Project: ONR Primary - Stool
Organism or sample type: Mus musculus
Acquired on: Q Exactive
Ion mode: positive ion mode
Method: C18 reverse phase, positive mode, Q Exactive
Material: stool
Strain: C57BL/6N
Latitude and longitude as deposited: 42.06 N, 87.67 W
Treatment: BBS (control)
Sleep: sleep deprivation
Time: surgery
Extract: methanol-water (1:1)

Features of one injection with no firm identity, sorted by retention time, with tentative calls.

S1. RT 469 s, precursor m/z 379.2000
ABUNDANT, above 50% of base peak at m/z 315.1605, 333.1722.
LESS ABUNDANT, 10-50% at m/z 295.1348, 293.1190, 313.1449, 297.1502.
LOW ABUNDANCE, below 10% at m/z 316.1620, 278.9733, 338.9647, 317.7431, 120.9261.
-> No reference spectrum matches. Candidate ion formulas, none certain: C23H27N2O3+, score 0.19.

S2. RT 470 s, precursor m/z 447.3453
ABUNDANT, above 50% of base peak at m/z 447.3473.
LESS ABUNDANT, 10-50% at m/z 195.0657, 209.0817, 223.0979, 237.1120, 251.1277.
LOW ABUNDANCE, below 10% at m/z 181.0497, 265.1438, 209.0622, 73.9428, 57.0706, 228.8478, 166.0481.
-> Ion formula C28H47O4+; adduct and structure open. A better scan would help confirm this.

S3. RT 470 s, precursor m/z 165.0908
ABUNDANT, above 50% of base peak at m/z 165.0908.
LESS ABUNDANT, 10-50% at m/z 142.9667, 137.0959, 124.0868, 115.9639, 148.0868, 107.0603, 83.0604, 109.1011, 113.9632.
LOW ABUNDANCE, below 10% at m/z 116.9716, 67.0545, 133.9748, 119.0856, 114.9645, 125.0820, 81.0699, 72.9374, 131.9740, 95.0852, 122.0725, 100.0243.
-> Peaks explained: 137.0959 C9H13O+, 109.1011 C8H13+. Ion formula C10H13O2+; adduct and structure open.

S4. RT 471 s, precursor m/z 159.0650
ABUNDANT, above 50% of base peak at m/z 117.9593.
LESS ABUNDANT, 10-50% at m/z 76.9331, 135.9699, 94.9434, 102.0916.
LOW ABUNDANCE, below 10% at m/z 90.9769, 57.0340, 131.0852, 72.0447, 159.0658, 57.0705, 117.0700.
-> Likely inorganic or metal-containing ion. A better scan would help confirm this.

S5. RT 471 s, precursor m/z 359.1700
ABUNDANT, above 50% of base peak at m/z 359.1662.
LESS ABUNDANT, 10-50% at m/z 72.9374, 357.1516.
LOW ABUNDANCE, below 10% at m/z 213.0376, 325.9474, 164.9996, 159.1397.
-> Likely iron adduct ion: FeC17H35O2S+. A better scan would help confirm this.

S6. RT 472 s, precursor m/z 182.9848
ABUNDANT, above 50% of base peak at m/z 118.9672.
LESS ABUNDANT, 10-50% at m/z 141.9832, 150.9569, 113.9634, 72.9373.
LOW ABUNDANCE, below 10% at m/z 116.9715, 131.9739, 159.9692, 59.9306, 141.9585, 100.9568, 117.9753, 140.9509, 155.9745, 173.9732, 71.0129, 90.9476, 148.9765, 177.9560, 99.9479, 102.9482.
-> Likely inorganic or metal-containing ion.

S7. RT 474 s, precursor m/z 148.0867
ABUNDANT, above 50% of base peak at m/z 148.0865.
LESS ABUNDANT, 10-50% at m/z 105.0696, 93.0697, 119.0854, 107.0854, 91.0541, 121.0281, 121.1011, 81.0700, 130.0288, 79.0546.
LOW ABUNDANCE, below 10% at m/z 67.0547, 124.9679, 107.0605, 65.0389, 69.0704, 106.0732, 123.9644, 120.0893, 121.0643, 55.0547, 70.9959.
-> Main product ions: 93.0697 C7H9+, 91.0541 C7H7+. Ion C8H10N3+, likely [M+H]+ of C8H9N3; structure open.

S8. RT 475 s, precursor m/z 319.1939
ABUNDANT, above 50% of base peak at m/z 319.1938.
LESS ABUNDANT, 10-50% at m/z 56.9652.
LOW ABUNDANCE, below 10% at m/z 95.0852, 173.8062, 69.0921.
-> Likely calcium adduct ion: CaC18H31O2+. A better scan would help confirm this.

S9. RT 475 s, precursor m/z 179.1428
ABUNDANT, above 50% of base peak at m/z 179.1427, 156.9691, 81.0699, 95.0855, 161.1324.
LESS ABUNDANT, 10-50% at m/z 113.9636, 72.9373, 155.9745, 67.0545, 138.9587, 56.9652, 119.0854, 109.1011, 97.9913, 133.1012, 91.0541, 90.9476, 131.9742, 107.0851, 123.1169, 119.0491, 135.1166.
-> Main product ions: 161.1324 C12H17+, 119.0854 C9H11+, 109.1011 C8H13+, 95.0855 C7H11+, 81.0699 C6H9+, 67.0545 C5H7+. Ion formula C12H19O+; adduct and structure open.

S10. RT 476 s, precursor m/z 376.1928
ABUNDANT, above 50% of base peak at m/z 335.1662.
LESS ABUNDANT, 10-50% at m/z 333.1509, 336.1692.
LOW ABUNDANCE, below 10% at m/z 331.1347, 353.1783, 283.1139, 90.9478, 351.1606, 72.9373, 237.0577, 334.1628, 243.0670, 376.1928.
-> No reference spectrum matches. Candidate ion formulas, none certain: C21H30NO3S+, score 0.19.

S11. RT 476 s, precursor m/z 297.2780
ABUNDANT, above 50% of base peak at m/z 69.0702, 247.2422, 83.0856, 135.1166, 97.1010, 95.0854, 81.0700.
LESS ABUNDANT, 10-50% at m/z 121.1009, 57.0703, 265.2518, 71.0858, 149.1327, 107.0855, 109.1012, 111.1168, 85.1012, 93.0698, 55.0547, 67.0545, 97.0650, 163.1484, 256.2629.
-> Fragment formulas: 247.2422 C18H31+, 83.0856 C6H11+, 69.0702 C5H9+. A weak lead: FA 18:1 methyl ester, C19H36O2, [M+H]+.

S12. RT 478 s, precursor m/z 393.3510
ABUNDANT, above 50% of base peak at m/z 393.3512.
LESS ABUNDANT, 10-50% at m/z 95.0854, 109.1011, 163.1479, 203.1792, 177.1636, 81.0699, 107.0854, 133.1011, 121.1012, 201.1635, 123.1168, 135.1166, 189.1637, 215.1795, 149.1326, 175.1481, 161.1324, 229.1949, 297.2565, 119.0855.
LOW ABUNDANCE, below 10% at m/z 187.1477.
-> Fragment formulas: 203.1792 C15H23+, 177.1636 C13H21+, 163.1479 C12H19+, 109.1011 C8H13+, 95.0854 C7H11+, 81.0699 C6H9+. Tentative composition C29H45+.

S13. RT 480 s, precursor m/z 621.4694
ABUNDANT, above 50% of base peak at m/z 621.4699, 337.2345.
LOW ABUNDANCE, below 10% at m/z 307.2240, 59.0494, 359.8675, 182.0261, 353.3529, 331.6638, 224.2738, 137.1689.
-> Fragments: 337.2345 C18H34NaO4+, 307.2240 C17H32NaO3+, 59.0494 C3H7O+. Tentative composition C35H66NaO7+.

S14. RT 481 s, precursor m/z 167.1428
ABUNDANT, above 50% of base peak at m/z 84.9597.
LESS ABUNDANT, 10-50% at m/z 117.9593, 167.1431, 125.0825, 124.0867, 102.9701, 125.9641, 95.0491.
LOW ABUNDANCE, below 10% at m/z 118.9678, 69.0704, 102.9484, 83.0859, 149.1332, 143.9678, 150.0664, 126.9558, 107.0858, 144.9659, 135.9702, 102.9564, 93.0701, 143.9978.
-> Fragments: 149.1332 C11H17+, 107.0858 C8H11+, 95.0491 C6H7O+, 93.0701 C7H9+, 83.0859 C6H11+, 69.0704 C5H9+. Ion formula C11H19O+; adduct and structure open. Some main peaks are unassigned, so the spectrum may be mixed.

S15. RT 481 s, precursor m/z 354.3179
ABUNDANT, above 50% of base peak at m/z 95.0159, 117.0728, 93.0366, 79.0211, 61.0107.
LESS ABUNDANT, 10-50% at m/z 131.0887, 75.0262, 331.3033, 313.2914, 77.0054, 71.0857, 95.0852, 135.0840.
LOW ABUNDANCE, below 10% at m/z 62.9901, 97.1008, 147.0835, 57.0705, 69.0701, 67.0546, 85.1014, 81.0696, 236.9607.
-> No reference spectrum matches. No confident formula. By mass alone: 97.1008 C7H13+, 95.0852 C7H11+, 71.0857 C5H11+, 69.0701 C5H9+, 57.0705 C4H9+.

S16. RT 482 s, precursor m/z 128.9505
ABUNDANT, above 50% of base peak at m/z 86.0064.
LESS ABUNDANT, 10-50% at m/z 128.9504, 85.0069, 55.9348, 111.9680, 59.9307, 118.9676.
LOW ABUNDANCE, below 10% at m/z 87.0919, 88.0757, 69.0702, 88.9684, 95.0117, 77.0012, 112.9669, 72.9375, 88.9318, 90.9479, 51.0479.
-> Likely inorganic or metal-containing ion. A better scan would help confirm this.

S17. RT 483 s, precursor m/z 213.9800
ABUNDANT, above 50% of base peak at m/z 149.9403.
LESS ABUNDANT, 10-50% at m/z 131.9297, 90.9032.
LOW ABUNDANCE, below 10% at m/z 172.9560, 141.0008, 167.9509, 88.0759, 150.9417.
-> Likely inorganic or metal-containing ion.

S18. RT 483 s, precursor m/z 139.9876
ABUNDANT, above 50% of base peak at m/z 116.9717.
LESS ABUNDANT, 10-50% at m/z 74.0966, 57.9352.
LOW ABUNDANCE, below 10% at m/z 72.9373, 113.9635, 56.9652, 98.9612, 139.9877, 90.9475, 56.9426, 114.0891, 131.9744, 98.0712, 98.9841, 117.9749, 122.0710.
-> Likely inorganic or metal-containing ion. A better scan would help confirm this.

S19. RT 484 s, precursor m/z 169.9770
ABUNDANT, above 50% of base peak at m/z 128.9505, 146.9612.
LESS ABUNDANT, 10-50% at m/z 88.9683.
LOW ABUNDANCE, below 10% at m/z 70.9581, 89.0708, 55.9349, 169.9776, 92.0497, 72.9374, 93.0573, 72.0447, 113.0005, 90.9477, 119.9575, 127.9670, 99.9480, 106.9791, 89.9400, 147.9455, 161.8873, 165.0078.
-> Likely inorganic or metal-containing ion.

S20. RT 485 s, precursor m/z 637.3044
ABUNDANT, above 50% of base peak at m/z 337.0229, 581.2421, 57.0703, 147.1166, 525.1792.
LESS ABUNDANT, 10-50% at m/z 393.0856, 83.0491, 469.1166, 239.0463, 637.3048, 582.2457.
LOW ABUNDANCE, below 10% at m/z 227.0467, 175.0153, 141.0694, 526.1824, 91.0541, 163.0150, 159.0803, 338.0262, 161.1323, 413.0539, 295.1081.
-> Peaks explained: 581.2421 C29H43O8P2+, 337.0229 C11H15O8P2+, 57.0703 C4H9+. Tentative composition C33H51O8P2+.
Possible structures for C33H50O8P2 [M+H]+ (probability): CC(C)(C)c1ccc(OP2(=O)OCC3(CO2)COP(=O)(Oc2ccc(C(C)(C)C)cc2C(C)(C)C)OC3)c(C(C)(C)C)c1, p=0.49; not listed, p=0.51

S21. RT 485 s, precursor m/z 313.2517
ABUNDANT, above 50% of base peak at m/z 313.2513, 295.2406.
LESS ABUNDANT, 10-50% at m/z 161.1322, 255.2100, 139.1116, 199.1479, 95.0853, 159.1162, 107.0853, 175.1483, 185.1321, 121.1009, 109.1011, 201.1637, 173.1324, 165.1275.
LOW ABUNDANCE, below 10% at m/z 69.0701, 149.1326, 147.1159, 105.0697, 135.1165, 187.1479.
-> Ion formula C22H33O+; adduct and structure open.
Possible structures (probability): CC(C=O)C1CCC2C3=CC=C4CCCCC4(C)C3CCC21C as [M+H]+, p=0.11; CC(C=O)C1CCC2C3CC=C4CC(O)CCC4(C)C3CCC12C as [M+H-H2O]+, p=0.08; CC(=O)C1CCC2C3=CC=C4CC(C)CCC4(C)C3CCC12C as [M+H]+, p=0.04; CC(=O)C1C(C)CC2C3CCC4CC=CCC4(C)C3=CCC21C as [M+H]+, p=0.04; not listed, p=0.73

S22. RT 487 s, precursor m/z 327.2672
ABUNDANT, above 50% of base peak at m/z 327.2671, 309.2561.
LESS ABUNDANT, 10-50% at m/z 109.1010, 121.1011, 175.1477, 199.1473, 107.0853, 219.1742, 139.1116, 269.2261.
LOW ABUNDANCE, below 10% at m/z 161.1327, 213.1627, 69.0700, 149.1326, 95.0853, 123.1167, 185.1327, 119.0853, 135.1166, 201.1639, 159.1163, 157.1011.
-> Ion formula C23H35O+; adduct and structure open.
